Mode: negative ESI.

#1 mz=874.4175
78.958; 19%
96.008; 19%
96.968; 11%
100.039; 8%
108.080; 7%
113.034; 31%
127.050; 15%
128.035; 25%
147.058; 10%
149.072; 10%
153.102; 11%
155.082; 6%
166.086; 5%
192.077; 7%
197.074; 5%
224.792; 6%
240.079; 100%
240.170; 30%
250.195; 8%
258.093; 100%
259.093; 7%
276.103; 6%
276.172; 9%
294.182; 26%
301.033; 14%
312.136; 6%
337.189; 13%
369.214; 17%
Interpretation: No confident match or formula.

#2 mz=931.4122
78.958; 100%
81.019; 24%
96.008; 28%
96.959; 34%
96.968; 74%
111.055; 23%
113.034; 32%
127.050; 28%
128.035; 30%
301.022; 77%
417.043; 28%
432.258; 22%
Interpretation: No confident match or formula.

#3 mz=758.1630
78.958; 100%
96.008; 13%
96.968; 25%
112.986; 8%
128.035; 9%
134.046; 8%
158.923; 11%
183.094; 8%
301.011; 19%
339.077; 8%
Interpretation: No annotation.

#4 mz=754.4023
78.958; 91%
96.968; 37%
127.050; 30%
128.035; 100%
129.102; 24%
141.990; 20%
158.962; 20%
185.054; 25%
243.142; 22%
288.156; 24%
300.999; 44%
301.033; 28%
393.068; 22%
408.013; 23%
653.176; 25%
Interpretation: No annotation.

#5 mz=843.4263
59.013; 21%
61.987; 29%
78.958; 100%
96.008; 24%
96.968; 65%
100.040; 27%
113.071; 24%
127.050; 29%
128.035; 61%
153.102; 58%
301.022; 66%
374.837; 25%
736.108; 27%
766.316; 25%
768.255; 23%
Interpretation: No annotation.

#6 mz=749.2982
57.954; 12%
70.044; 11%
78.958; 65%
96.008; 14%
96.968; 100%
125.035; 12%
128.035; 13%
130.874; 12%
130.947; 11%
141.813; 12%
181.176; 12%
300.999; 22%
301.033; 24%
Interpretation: Unassigned.

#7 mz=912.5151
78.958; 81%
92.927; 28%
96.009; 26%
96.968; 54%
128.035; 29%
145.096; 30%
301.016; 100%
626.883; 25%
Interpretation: Unknown.

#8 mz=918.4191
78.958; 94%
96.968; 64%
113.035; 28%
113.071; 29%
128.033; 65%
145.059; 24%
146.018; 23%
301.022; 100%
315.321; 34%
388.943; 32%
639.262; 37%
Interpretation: No annotation.

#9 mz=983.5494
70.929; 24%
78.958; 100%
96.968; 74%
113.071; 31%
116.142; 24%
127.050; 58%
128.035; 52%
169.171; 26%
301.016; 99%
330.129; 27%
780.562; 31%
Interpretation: No confident match or formula.

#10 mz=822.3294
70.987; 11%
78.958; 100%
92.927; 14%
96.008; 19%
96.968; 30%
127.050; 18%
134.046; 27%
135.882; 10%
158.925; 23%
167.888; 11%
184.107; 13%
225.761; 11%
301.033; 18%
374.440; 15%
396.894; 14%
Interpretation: No annotation.

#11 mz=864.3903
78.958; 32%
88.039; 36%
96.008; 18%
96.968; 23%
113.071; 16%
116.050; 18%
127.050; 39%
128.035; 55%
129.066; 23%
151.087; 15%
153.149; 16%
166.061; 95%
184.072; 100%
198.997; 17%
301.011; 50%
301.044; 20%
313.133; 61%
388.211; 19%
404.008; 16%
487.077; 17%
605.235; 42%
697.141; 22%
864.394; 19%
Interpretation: Unassigned.

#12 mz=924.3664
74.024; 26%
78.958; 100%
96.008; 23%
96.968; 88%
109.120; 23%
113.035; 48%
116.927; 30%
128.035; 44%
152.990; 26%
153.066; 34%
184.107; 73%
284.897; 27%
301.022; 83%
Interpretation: Not annotated.

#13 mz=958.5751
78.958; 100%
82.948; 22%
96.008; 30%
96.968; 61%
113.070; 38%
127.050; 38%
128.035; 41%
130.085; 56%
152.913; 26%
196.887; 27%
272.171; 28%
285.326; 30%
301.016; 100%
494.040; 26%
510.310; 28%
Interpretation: Not annotated.

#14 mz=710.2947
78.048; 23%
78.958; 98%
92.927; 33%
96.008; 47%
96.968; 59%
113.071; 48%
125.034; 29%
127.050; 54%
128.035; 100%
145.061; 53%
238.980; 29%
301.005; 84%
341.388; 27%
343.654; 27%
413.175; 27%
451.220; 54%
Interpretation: Not annotated.

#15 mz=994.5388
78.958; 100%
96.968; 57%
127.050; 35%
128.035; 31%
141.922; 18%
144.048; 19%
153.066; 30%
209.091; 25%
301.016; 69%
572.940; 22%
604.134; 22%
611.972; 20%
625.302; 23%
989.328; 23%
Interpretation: No confident match or formula.

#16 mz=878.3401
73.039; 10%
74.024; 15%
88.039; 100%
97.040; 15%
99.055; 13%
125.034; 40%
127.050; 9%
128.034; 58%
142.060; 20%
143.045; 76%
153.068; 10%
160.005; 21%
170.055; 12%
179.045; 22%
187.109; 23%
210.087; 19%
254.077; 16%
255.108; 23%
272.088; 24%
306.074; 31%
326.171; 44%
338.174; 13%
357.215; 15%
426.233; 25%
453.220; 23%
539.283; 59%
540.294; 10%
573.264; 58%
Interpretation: Unknown.

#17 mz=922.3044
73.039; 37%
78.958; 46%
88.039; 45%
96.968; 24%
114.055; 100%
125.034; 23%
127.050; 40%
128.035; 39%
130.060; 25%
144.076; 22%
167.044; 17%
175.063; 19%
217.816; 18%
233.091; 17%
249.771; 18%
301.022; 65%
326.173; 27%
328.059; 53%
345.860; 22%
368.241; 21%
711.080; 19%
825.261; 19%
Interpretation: Not annotated.

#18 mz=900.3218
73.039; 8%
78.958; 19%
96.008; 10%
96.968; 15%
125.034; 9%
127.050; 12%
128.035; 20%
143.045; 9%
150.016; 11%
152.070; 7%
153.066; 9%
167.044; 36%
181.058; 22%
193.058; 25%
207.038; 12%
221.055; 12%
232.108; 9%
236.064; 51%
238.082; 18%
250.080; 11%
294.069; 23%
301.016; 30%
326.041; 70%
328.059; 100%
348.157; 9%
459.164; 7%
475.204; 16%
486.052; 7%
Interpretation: Unknown.

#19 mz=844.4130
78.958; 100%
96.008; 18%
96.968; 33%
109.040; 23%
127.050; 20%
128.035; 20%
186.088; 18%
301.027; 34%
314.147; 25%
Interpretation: Not annotated.

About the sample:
Study organism: Rattus norvegicus
Mass spectrometer: Thermo Q Exactive HF-X Orbitrap
Method: negative ion mode, reversed phase HSS T3
Sample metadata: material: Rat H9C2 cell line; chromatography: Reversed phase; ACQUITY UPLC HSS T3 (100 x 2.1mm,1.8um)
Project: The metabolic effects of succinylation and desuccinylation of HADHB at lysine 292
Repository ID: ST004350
